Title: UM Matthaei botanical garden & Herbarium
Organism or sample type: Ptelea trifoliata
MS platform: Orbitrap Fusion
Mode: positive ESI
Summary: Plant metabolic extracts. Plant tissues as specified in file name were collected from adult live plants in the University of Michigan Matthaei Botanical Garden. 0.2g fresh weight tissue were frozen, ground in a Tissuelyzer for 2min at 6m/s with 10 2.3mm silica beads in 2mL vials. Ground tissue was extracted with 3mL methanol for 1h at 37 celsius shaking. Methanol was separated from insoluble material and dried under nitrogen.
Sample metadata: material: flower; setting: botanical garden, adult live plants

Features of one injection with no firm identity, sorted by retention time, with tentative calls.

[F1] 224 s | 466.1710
248.055,18.8 (C12H10NO5+)
276.123,21.3 (C15H18NO4+)
304.118,100.0 (C16H18NO5+)
466.170,10.3 (precursor)
Result: Likely formula C22H27NO10 ([M+H]+, ion C22H28NO10+). Confidence 0.86.

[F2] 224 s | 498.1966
264.086,16.0 (C13H14NO5+)
318.097,8.9 (C16H16NO6+)
318.133,14.8 (C17H20NO5+)
336.112,3.5
336.144,100.0 (C17H22NO6+)
498.198,7.4 (precursor)
Result: Likely formula C23H31NO11 ([M+H]+, ion C23H32NO11+). Confidence 0.85.

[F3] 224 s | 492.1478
198.053,10.9 (C10H9NNaO2+)
246.112,2.6 (C14H16NO3+)
317.084,22.2 (C11H18NaO9+)
360.106,1.2 (C16H19NNaO7+)
473.328,0.7
492.147,100.0 (precursor)
Result: Tentative composition C21H27NNaO11+. Class: Indoles and derivatives. Confidence 0.85.
Candidates for C21H27NO11 [M+Na]+, with the chance of each: O=C(Cc1c[nH]c2ccccc12)OC1C(O)C(O)C(OC2OCC(O)C(O)C2O)C(O)C1O (0.16); O=C(Cc1c[nH]c2ccccc12)OC1OC(CO)C(O)C(OC2OCC(O)C(O)C2O)C1O (in silico) (0.07); O=C(Cc1c[nH]c2ccccc12)OC1C(O)C(O)C(O)C(O)C1OC1OCC(O)C(O)C1O (0.05); other (0.72)

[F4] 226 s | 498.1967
264.086,13.0 (C13H14NO5+)
318.097,6.6 (C16H16NO6+)
318.133,18.1 (C17H20NO5+)
336.144,100.0 (C17H22NO6+)
498.199,9.1 (precursor)
Result: Likely formula C23H31NO11 ([M+H]+, ion C23H32NO11+). Confidence 0.85.

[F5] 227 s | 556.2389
119.049,12.9 (C8H7O+)
131.049,69.8 (C9H7O+)
137.060,69.6 (C8H9O2+)
147.044,13.1 (C9H7O2+)
151.075,23.0 (C9H11O2+)
161.060,100.0 (C10H9O2+)
163.075,73.5 (C10H11O2+)
175.075,27.9 (C11H11O2+)
179.070,44.4 (C10H11O3+)
187.075,19.8 (C12H11O2+)
205.086,17.3 (C12H13O3+)
309.112,13.3
311.127,27.1
341.139,16.0
Result: [M+NH4]+ of C26H34O12; a weak lead is COc1cc(C(OC2OC(CO)C(O)C(O)C2O)C(CO)Oc2ccc(C=CCO)cc2OC)ccc1O or something close to it. Confidence 0.53.
Candidates for C26H34O12 [M+NH4]+, with the chance of each: Citrusin A, COc1cc(C=CCO)ccc1OC(CO)C(O)c1ccc(OC2OC(CO)C(O)C(O)C2O)c(OC)c1 (0.30); COc1ccc(C(OC2OC(CO)C(O)C(O)C2O)C(CO)Oc2ccc(C=CCO)cc2OC)cc1O (0.13); COc1cc(C(OC2OC(CO)C(O)C(O)C2O)C(CO)Oc2ccc(C=CCO)cc2OC)ccc1O (0.11); COc1cc(C(O)C(CO)Oc2ccc(C=CCOC3OC(CO)C(O)C(O)C3O)cc2OC)ccc1O (0.07); COc1cc(C(O)C(COC2OC(CO)C(O)C(O)C2O)Oc2ccc(C=CCO)cc2OC)ccc1O (0.07); other (0.32)

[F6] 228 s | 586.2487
131.049,15.8 (C9H7O+)
140.068,11.9
149.059,11.0 (C9H9O2+)
161.060,17.2 (C10H9O2+)
163.075,24.4 (C10H11O2+)
167.070,11.4 (C9H11O3+)
177.054,18.1 (C10H9O3+)
181.086,14.9 (C10H13O3+)
187.075,6.3 (C12H11O2+)
191.070,10.2 (C11H11O3+)
193.085,7.9 (C11H13O3+)
205.086,11.1 (C12H13O3+)
209.081,100.0 (C11H13O4+)
235.096,6.7 (C13H15O4+)
Result: [M+NH4]+ of C27H36O13; a weak lead is COc1cc(C=CCO)ccc1OC(CO)C(OC1OC(CO)C(O)C(O)C1O)c1cc(OC)c(O)c(OC)c1 or something close to it. Confidence 0.52.
Candidates for C27H36O13 [M+NH4]+, with the chance of each: COc1cc(C=CCO)ccc1OC(CO)C(OC1OC(CO)C(O)C(O)C1O)c1cc(OC)c(O)c(OC)c1 (0.15); COc1cc(C=CCO)ccc1OC(CO)C(O)c1cc(OC)c(OC2OC(CO)C(O)C(O)C2O)c(OC)c1 (0.07); Guaiacylglycerol beta-sinapyl ether 7-O-glucoside, COc1cc(C(OC2OC(CO)C(O)C(O)C2O)C(CO)Oc2c(OC)cc(C=CCO)cc2OC)ccc1O (0.04); Citrusin B, COc1cc(C(O)C(CO)Oc2c(OC)cc(C=CCO)cc2OC)ccc1OC1OC(CO)C(O)C(O)C1O (0.03); other (0.71)

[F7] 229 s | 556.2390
131.049,71.7 (C9H7O+)
137.060,96.7 (C8H9O2+)
147.044,17.4 (C9H7O2+)
151.075,28.4 (C9H11O2+)
161.060,100.0 (C10H9O2+)
163.075,88.8 (C10H11O2+)
175.075,38.8 (C11H11O2+)
179.070,51.6 (C10H11O3+)
187.075,29.4 (C12H11O2+)
189.091,22.4 (C12H13O2+)
205.086,19.4 (C12H13O3+)
309.112,21.9
311.127,36.5
341.138,27.9
Result: [M+NH4]+ of C26H34O12; a weak lead is COc1cc(C(OC2OC(CO)C(O)C(O)C2O)C(CO)Oc2ccc(C=CCO)cc2OC)ccc1O or something close to it. Confidence 0.53.
Candidates for C26H34O12 [M+NH4]+, with the chance of each: Citrusin A, COc1cc(C=CCO)ccc1OC(CO)C(O)c1ccc(OC2OC(CO)C(O)C(O)C2O)c(OC)c1 (0.30); COc1ccc(C(OC2OC(CO)C(O)C(O)C2O)C(CO)Oc2ccc(C=CCO)cc2OC)cc1O (0.13); COc1cc(C(OC2OC(CO)C(O)C(O)C2O)C(CO)Oc2ccc(C=CCO)cc2OC)ccc1O (0.11); COc1cc(C(O)C(CO)Oc2ccc(C=CCOC3OC(CO)C(O)C(O)C3O)cc2OC)ccc1O (0.07); COc1cc(C(O)C(COC2OC(CO)C(O)C(O)C2O)Oc2ccc(C=CCO)cc2OC)ccc1O (0.07); other (0.32)

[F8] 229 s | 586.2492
131.049,16.8 (C9H7O+)
149.059,11.1 (C9H9O2+)
153.091,5.9 (C9H13O2+)
161.060,18.2 (C10H9O2+)
163.075,24.2 (C10H11O2+)
167.070,10.9 (C9H11O3+)
177.054,17.5 (C10H9O3+)
179.071,6.0 (C10H11O3+)
181.086,17.6 (C10H13O3+)
187.075,6.4 (C12H11O2+)
191.070,10.0 (C11H11O3+)
193.086,7.1 (C11H13O3+)
205.086,11.1 (C12H13O3+)
209.081,100.0 (C11H13O4+)
Result: [M+NH4]+ of C27H36O13; a weak lead is COc1cc(C=CCO)ccc1OC(CO)C(OC1OC(CO)C(O)C(O)C1O)c1cc(OC)c(O)c(OC)c1 or something close to it. Confidence 0.52.
Candidates for C27H36O13 [M+NH4]+, with the chance of each: COc1cc(C=CCO)ccc1OC(CO)C(OC1OC(CO)C(O)C(O)C1O)c1cc(OC)c(O)c(OC)c1 (0.15); COc1cc(C=CCO)ccc1OC(CO)C(O)c1cc(OC)c(OC2OC(CO)C(O)C(O)C2O)c(OC)c1 (0.07); Guaiacylglycerol beta-sinapyl ether 7-O-glucoside, COc1cc(C(OC2OC(CO)C(O)C(O)C2O)C(CO)Oc2c(OC)cc(C=CCO)cc2OC)ccc1O (0.04); Citrusin B, COc1cc(C(O)C(CO)Oc2c(OC)cc(C=CCO)cc2OC)ccc1OC1OC(CO)C(O)C(O)C1O (0.03); other (0.71)

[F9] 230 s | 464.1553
301.067,4.1
302.071,7.6
302.102,100.0 (C16H16NO5+)
302.138,49.7 (C17H20NO4+)
Result: Tentative composition C22H26NO10+. Confidence 0.71.

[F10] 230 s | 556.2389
131.049,72.6 (C9H7O+)
137.060,100.0 (C8H9O2+)
151.075,22.5 (C9H11O2+)
161.060,78.6 (C10H9O2+)
163.075,81.6 (C10H11O2+)
175.075,41.4 (C11H11O2+)
179.070,37.7 (C10H11O3+)
187.075,31.8 (C12H11O2+)
189.091,34.0 (C12H13O2+)
205.086,18.9 (C12H13O3+)
291.101,15.8 (C19H15O3+)
311.127,38.1
323.128,23.5
341.138,31.4
Result: [M+NH4]+ of C26H34O12; a weak lead is COc1cc(C(OC2OC(CO)C(O)C(O)C2O)C(CO)Oc2ccc(C=CCO)cc2OC)ccc1O or something close to it. Confidence 0.53.
Candidates for C26H34O12 [M+NH4]+, with the chance of each: Citrusin A, COc1cc(C=CCO)ccc1OC(CO)C(O)c1ccc(OC2OC(CO)C(O)C(O)C2O)c(OC)c1 (0.30); COc1ccc(C(OC2OC(CO)C(O)C(O)C2O)C(CO)Oc2ccc(C=CCO)cc2OC)cc1O (0.13); COc1cc(C(OC2OC(CO)C(O)C(O)C2O)C(CO)Oc2ccc(C=CCO)cc2OC)ccc1O (0.11); COc1cc(C(O)C(CO)Oc2ccc(C=CCOC3OC(CO)C(O)C(O)C3O)cc2OC)ccc1O (0.07); COc1cc(C(O)C(COC2OC(CO)C(O)C(O)C2O)Oc2ccc(C=CCO)cc2OC)ccc1O (0.07); other (0.32)

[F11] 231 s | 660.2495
67.050,3.6
151.039,16.3 (C8H7O3+)
264.086,8.5 (C13H14NO5+)
310.686,4.9
318.096,7.8 (C16H16NO6+)
318.133,100.0 (C17H20NO5+)
335.852,4.6
336.143,17.7 (C17H22NO6+)
480.186,66.1 (C23H30NO10+)
498.194,14.7 (C20H34O14+•)
535.974,4.7
642.237,9.5 (C29H40NO15+ loss of H2O)
Result: Likely formula C29H41NO16 ([M+H]+, ion C29H42NO16+). Confidence 0.81.

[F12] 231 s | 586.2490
131.049,23.4 (C9H7O+)
149.060,10.7 (C9H9O2+)
153.091,5.2 (C9H13O2+)
161.060,16.2 (C10H9O2+)
163.075,26.2 (C10H11O2+)
167.070,8.3 (C9H11O3+)
177.055,17.0 (C10H9O3+)
179.070,5.0 (C10H11O3+)
181.086,16.8 (C10H13O3+)
187.075,5.6 (C12H11O2+)
191.070,11.7 (C11H11O3+)
193.086,5.4 (C11H13O3+)
205.086,9.6 (C12H13O3+)
209.081,100.0 (C11H13O4+)
Result: [M+NH4]+ of C27H36O13; a weak lead is COc1cc(C=CCO)ccc1OC(CO)C(OC1OC(CO)C(O)C(O)C1O)c1cc(OC)c(O)c(OC)c1 or something close to it. Confidence 0.52.
Candidates for C27H36O13 [M+NH4]+, with the chance of each: COc1cc(C=CCO)ccc1OC(CO)C(OC1OC(CO)C(O)C(O)C1O)c1cc(OC)c(O)c(OC)c1 (0.15); COc1cc(C=CCO)ccc1OC(CO)C(O)c1cc(OC)c(OC2OC(CO)C(O)C(O)C2O)c(OC)c1 (0.07); Guaiacylglycerol beta-sinapyl ether 7-O-glucoside, COc1cc(C(OC2OC(CO)C(O)C(O)C2O)C(CO)Oc2c(OC)cc(C=CCO)cc2OC)ccc1O (0.04); Citrusin B, COc1cc(C(O)C(CO)Oc2c(OC)cc(C=CCO)cc2OC)ccc1OC1OC(CO)C(O)C(O)C1O (0.03); other (0.71)

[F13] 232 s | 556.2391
131.049,84.1 (C9H7O+)
137.060,89.8 (C8H9O2+)
151.075,20.8 (C9H11O2+)
161.060,97.3 (C10H9O2+)
163.075,100.0 (C10H11O2+)
175.075,30.9 (C11H11O2+)
179.070,47.8 (C10H11O3+)
187.076,24.3 (C12H11O2+)
189.091,15.7 (C12H13O2+)
205.086,21.1 (C12H13O3+)
309.112,16.0
311.127,35.4
323.128,15.8
341.138,20.5
Result: [M+NH4]+ of C26H34O12; a weak lead is COc1cc(C(OC2OC(CO)C(O)C(O)C2O)C(CO)Oc2ccc(C=CCO)cc2OC)ccc1O or something close to it. Confidence 0.53.
Candidates for C26H34O12 [M+NH4]+, with the chance of each: Citrusin A, COc1cc(C=CCO)ccc1OC(CO)C(O)c1ccc(OC2OC(CO)C(O)C(O)C2O)c(OC)c1 (0.30); COc1ccc(C(OC2OC(CO)C(O)C(O)C2O)C(CO)Oc2ccc(C=CCO)cc2OC)cc1O (0.13); COc1cc(C(OC2OC(CO)C(O)C(O)C2O)C(CO)Oc2ccc(C=CCO)cc2OC)ccc1O (0.11); COc1cc(C(O)C(CO)Oc2ccc(C=CCOC3OC(CO)C(O)C(O)C3O)cc2OC)ccc1O (0.07); COc1cc(C(O)C(COC2OC(CO)C(O)C(O)C2O)Oc2ccc(C=CCO)cc2OC)ccc1O (0.07); other (0.32)

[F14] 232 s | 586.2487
93.034,6.0 (C6H5O+)
131.049,7.4 (C9H7O+)
149.060,10.6 (C9H9O2+)
151.075,3.3
153.091,5.8 (C9H13O2+)
161.060,11.2 (C10H9O2+)
163.075,9.2 (C10H11O2+)
167.070,3.3
177.055,16.0 (C10H9O3+)
181.086,17.8 (C10H13O3+)
191.070,10.0 (C11H11O3+)
193.086,7.3 (C11H13O3+)
209.081,100.0 (C11H13O4+)
Result: [M+NH4]+ of C27H36O13; a weak lead is Citrusin B, COc1cc(C(O)C(CO)Oc2c(OC)cc(C=CCO)cc2OC)ccc1OC1OC(CO)C(O)C(O)C1O or something close to it. Confidence 0.52.
Candidates for C27H36O13 [M+NH4]+, with the chance of each: Citrusin B, COc1cc(C(O)C(CO)Oc2c(OC)cc(C=CCO)cc2OC)ccc1OC1OC(CO)C(O)C(O)C1O (0.24); COc1cc(C=CCO)ccc1OC(CO)C(OC1OC(CO)C(O)C(O)C1O)c1cc(OC)c(O)c(OC)c1 (0.16); Guaiacylglycerol beta-sinapyl ether 7-O-glucoside, COc1cc(C(OC2OC(CO)C(O)C(O)C2O)C(CO)Oc2c(OC)cc(C=CCO)cc2OC)ccc1O (0.11); COc1cc(C(O)C(COC2OC(CO)C(O)C(O)C2O)Oc2c(OC)cc(C=CCO)cc2OC)ccc1O (0.04); other (0.45)

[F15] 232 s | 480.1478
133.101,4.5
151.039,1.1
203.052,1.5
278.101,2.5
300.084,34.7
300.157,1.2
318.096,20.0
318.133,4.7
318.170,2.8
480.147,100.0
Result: Precursor loses C6H10O5 to 318.096, C6H12O6 to 300.084. Ranked ion formulas (unconfirmed): C26H26NO6S+ (score 0.69, explains 100%); C20H27NNaO11+ (score 0.10, explains 97%). The first would be C26H25NO6S as [M+H]+. If C26H26NO6S+: fragments: 318.133 C17H20NO5+, 318.096 C16H16NO6+, 300.084 C20H14NS+, 278.101 C14H16NO5+, 203.052 C12H11OS+, 133.101 C10H13+. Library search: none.

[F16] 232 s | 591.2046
82.911,1.7
133.962,1.4
175.036,2.7 (C8H8NaO3+)
189.945,1.3
205.046,1.6
213.264,1.5
219.062,3.3 (C10H12NaO4+)
232.070,10.5 (C11H13NaO4+•)
351.105,9.6 (C15H20NaO8+)
365.121,6.3 (C16H22NaO8+)
429.150,21.4 (C21H26NaO8+)
431.170,1.5 (C23H27O8+)
432.804,1.6
591.204,100.0 (precursor)
Result: [M+Na]+ of C27H36O13; a weak lead is Citrusin B, COc1cc(C(O)C(CO)Oc2c(OC)cc(C=CCO)cc2OC)ccc1OC1OC(CO)C(O)C(O)C1O or something close to it. Class: Lignan glycosides. Confidence 0.58.
Candidates for C27H36O13 [M+Na]+, with the chance of each: Citrusin B, COc1cc(C(O)C(CO)Oc2c(OC)cc(C=CCO)cc2OC)ccc1OC1OC(CO)C(O)C(O)C1O (0.58); other (0.42)

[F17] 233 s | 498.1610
290.102,14.1 (C15H16NO5+)
318.097,100.0 (C16H16NO6+)
336.108,6.0 (C16H18NO7+)
480.150,17.3 (C22H26NO11+ loss of H2O)
498.155,4.8 (precursor)
Result: Likely formula C22H27NO12 ([M+H]+, ion C22H28NO12+). Confidence 0.73.

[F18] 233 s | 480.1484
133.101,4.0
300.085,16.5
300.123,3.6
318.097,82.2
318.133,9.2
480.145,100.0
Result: Precursor loses C6H10O5 to 318.097, C6H12O6 to 300.085. No confident formula. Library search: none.

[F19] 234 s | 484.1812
248.055,25.4 (C12H10NO5+)
304.117,26.5 (C16H18NO5+)
322.128,100.0 (C16H20NO6+)
466.167,3.7
484.181,35.9 (precursor)
Result: Likely formula C22H29NO11 ([M+H]+, ion C22H30NO11+). Confidence 0.77.

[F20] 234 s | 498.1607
248.056,3.1
264.086,6.7 (C13H14NO5+)
290.102,18.7 (C15H16NO5+)
318.097,100.0 (C16H16NO6+)
336.107,7.6 (C16H18NO7+)
336.144,4.7 (C17H22NO6+)
336.181,3.7
480.150,24.1 (C22H26NO11+ loss of H2O)
498.163,6.1 (precursor)
Result: Likely formula C22H27NO12 ([M+H]+, ion C22H28NO12+). Confidence 0.72.

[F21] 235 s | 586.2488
93.034,3.2
149.060,11.9 (C9H9O2+)
153.091,5.7 (C9H13O2+)
161.060,9.6 (C10H9O2+)
163.075,4.9 (C10H11O2+)
177.054,16.6 (C10H9O3+)
181.086,15.9 (C10H13O3+)
191.070,9.4 (C11H11O3+)
193.086,7.0 (C11H13O3+)
209.081,100.0 (C11H13O4+)
Result: [M+NH4]+ of C27H36O13; a weak lead is Citrusin B, COc1cc(C(O)C(CO)Oc2c(OC)cc(C=CCO)cc2OC)ccc1OC1OC(CO)C(O)C(O)C1O or something close to it. Confidence 0.52.
Candidates for C27H36O13 [M+NH4]+, with the chance of each: Citrusin B, COc1cc(C(O)C(CO)Oc2c(OC)cc(C=CCO)cc2OC)ccc1OC1OC(CO)C(O)C(O)C1O (0.30); Guaiacylglycerol beta-sinapyl ether 7-O-glucoside, COc1cc(C(OC2OC(CO)C(O)C(O)C2O)C(CO)Oc2c(OC)cc(C=CCO)cc2OC)ccc1O (0.11); COc1cc(C(O)C(CO)Oc2c(OC)cc(C=CCOC3OC(CO)C(O)C(O)C3O)cc2OC)ccc1O (0.03); other (0.56)

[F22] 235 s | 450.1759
288.123,100.0 (C16H18NO4+)
409.183,11.8
450.176,18.6 (precursor)
Result: Tentative composition C22H28NO9+. Confidence 0.83.

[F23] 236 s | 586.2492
93.034,3.6
149.060,11.5 (C9H9O2+)
153.091,5.8 (C9H13O2+)
161.059,11.4 (C10H9O2+)
163.075,3.9
177.055,21.5 (C10H9O3+)
181.086,18.8 (C10H13O3+)
191.070,9.3 (C11H11O3+)
193.085,7.1 (C11H13O3+)
209.081,100.0 (C11H13O4+)
Result: [M+NH4]+ of C27H36O13; a weak lead is Citrusin B, COc1cc(C(O)C(CO)Oc2c(OC)cc(C=CCO)cc2OC)ccc1OC1OC(CO)C(O)C(O)C1O or something close to it. Confidence 0.52.
Candidates for C27H36O13 [M+NH4]+, with the chance of each: Citrusin B, COc1cc(C(O)C(CO)Oc2c(OC)cc(C=CCO)cc2OC)ccc1OC1OC(CO)C(O)C(O)C1O (0.30); Guaiacylglycerol beta-sinapyl ether 7-O-glucoside, COc1cc(C(OC2OC(CO)C(O)C(O)C2O)C(CO)Oc2c(OC)cc(C=CCO)cc2OC)ccc1O (0.11); COc1cc(C(O)C(CO)Oc2c(OC)cc(C=CCOC3OC(CO)C(O)C(O)C3O)cc2OC)ccc1O (0.03); other (0.56)

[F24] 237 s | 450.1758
288.123,100.0 (C16H18NO4+)
409.183,17.3
450.175,37.5 (precursor)
Result: Tentative composition C22H28NO9+. Confidence 0.83.

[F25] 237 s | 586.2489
93.034,3.4
149.060,10.7 (C9H9O2+)
153.091,4.8 (C9H13O2+)
161.060,7.1 (C10H9O2+)
177.055,15.7 (C10H9O3+)
181.086,17.5 (C10H13O3+)
191.070,9.7 (C11H11O3+)
193.086,7.1 (C11H13O3+)
209.081,100.0 (C11H13O4+)
Result: [M+NH4]+ of C27H36O13; a weak lead is Citrusin B, COc1cc(C(O)C(CO)Oc2c(OC)cc(C=CCO)cc2OC)ccc1OC1OC(CO)C(O)C(O)C1O or something close to it. Confidence 0.52.
Candidates for C27H36O13 [M+NH4]+, with the chance of each: Citrusin B, COc1cc(C(O)C(CO)Oc2c(OC)cc(C=CCO)cc2OC)ccc1OC1OC(CO)C(O)C(O)C1O (0.30); Guaiacylglycerol beta-sinapyl ether 7-O-glucoside, COc1cc(C(OC2OC(CO)C(O)C(O)C2O)C(CO)Oc2c(OC)cc(C=CCO)cc2OC)ccc1O (0.11); COc1cc(C(O)C(CO)Oc2c(OC)cc(C=CCOC3OC(CO)C(O)C(O)C3O)cc2OC)ccc1O (0.03); other (0.56)

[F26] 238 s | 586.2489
93.034,3.3
149.060,11.7 (C9H9O2+)
153.091,6.8 (C9H13O2+)
161.060,7.5 (C10H9O2+)
177.055,20.4 (C10H9O3+)
181.086,18.8 (C10H13O3+)
191.070,9.3 (C11H11O3+)
193.086,9.0 (C11H13O3+)
209.081,100.0 (C11H13O4+)
Result: [M+NH4]+ of C27H36O13; a weak lead is Citrusin B, COc1cc(C(O)C(CO)Oc2c(OC)cc(C=CCO)cc2OC)ccc1OC1OC(CO)C(O)C(O)C1O or something close to it. Confidence 0.52.
Candidates for C27H36O13 [M+NH4]+, with the chance of each: Citrusin B, COc1cc(C(O)C(CO)Oc2c(OC)cc(C=CCO)cc2OC)ccc1OC1OC(CO)C(O)C(O)C1O (0.30); Guaiacylglycerol beta-sinapyl ether 7-O-glucoside, COc1cc(C(OC2OC(CO)C(O)C(O)C2O)C(CO)Oc2c(OC)cc(C=CCO)cc2OC)ccc1O (0.11); COc1cc(C(O)C(CO)Oc2c(OC)cc(C=CCOC3OC(CO)C(O)C(O)C3O)cc2OC)ccc1O (0.03); other (0.56)

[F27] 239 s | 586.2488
93.034,5.4 (C6H5O+)
149.060,12.4 (C9H9O2+)
153.091,5.8 (C9H13O2+)
161.059,8.8 (C10H9O2+)
177.055,16.8 (C10H9O3+)
181.086,19.0 (C10H13O3+)
191.070,10.5 (C11H11O3+)
193.086,8.4 (C11H13O3+)
209.081,100.0 (C11H13O4+)
Result: [M+NH4]+ of C27H36O13; a weak lead is Citrusin B, COc1cc(C(O)C(CO)Oc2c(OC)cc(C=CCO)cc2OC)ccc1OC1OC(CO)C(O)C(O)C1O or something close to it. Confidence 0.52.
Candidates for C27H36O13 [M+NH4]+, with the chance of each: Citrusin B, COc1cc(C(O)C(CO)Oc2c(OC)cc(C=CCO)cc2OC)ccc1OC1OC(CO)C(O)C(O)C1O (0.30); Guaiacylglycerol beta-sinapyl ether 7-O-glucoside, COc1cc(C(OC2OC(CO)C(O)C(O)C2O)C(CO)Oc2c(OC)cc(C=CCO)cc2OC)ccc1O (0.11); COc1cc(C(O)C(CO)Oc2c(OC)cc(C=CCOC3OC(CO)C(O)C(O)C3O)cc2OC)ccc1O (0.03); other (0.56)

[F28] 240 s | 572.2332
137.060,28.9 (C8H9O2+)
161.060,24.2 (C10H9O2+)
179.070,9.6 (C10H11O3+)
203.070,44.8 (C12H11O3+)
221.081,47.7 (C12H13O4+)
233.080,16.1 (C13H13O4+)
285.112,47.3 (C17H17O4+)
297.111,8.9 (C18H17O4+)
309.112,8.6 (C19H17O4+)
325.107,12.5
327.122,100.0
339.123,10.0
345.133,49.7 (C19H21O6+)
357.133,9.5
Result: Likely formula C26H34O13 ([M+NH4]+, ion C26H38NO13+). Confidence 1.00.

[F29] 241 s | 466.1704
276.123,7.1 (C15H18NO4+)
286.144,6.4 (C17H20NO3+)
303.050,6.3 (C15H11O7+)
304.056,14.5
304.118,100.0 (C16H18NO5+)
304.153,6.9
466.166,32.3 (precursor)
Result: Tentative composition C22H28NO10+. Possibly formed in the source. Confidence 0.81.
